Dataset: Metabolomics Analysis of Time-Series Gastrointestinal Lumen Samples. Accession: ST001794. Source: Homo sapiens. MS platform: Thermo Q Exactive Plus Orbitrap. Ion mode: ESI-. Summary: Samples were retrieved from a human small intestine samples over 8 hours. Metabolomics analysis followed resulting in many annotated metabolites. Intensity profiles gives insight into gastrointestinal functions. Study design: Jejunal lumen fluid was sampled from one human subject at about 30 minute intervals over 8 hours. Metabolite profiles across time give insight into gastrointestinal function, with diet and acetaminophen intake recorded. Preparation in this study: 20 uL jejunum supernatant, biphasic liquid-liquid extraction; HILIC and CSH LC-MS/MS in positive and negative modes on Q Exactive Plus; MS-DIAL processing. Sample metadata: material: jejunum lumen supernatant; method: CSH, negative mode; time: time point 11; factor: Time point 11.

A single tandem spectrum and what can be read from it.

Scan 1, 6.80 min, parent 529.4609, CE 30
267.268  1 (C18H35O-), 511.157  1, 529.461  100 (C35H61O3- precursor)
Assignment: Ion formula probably C35H61O3-. A better scan would help confirm this. Confidence 0.82.
